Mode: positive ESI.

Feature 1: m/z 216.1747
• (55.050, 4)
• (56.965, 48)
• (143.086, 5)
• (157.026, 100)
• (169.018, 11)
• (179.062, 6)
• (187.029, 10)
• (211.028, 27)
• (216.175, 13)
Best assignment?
Best ion formula, uncertain: C15H22N+. Another ion of the same compound would help confirm this. Much of the strong signal is not assigned to this ion. tR 2.9 min.

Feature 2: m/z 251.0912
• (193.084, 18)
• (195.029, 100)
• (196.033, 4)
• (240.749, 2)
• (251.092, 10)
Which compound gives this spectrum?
C13H15O5+; most likely C13H14O5 as [M+H]+. No structure assigned. (p = 0.73). tR 7.2 min.
Annotated peaks: 195.029 C9H7O5+ loss of C4H8; 251.092 C13H15O5+ (precursor)

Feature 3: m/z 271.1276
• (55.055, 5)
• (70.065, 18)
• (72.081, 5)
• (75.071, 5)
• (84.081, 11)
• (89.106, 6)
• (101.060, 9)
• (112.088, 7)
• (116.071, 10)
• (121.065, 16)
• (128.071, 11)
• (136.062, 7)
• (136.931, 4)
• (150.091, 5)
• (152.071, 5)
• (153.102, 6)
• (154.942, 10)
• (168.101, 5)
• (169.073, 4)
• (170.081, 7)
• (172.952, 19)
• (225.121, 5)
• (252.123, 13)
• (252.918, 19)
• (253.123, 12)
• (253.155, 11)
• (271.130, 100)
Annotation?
Mass differences fit CH2O2 to 225.121. By mass alone: 170.081 C8H12NO3+, 153.102 C8H13N2O+, 152.071 C8H10NO2+, 150.091 C9H12NO+, 136.062 C5H6N5+, 128.071 C6H10NO2+, 121.065 C8H9O+, 116.071 C5H10NO2+, 101.060 C5H9O2+, 84.081 C5H10N+, 72.081 C4H10N+, 70.065 C4H8N+. Often a marker: 136.062 (protonated adenine), 84.081 (lysine or pipecolate immonium), 70.065 (proline immonium); isomers are possible. No formula scored well. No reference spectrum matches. tR 0.4 min.

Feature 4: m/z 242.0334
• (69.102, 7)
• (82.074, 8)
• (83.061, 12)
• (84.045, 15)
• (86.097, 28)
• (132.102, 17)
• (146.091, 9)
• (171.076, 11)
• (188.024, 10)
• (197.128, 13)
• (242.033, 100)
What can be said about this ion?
By mass alone: 86.097 C5H12N+, 84.045 C4H6NO+, 83.061 C4H7N2+. Often a marker: 86.097 (leucine or isoleucine immonium), 84.045 (glutamate or glutamine fragment); isomers are possible. No formula scored well. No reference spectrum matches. tR 0.6 min.

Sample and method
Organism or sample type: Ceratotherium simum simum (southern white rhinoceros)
Acquired on: Q Exactive
Latitude and longitude as deposited: 32.88 N, 117.23 W
Health: healthy
Setting: zoo
Extract: methanol-water (1:1)
Sex: female
Method: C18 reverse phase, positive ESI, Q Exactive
Material: feces
Study: SD Zoo - Rhino fecal samples 2019
Tags: Rhino, fecal
Repository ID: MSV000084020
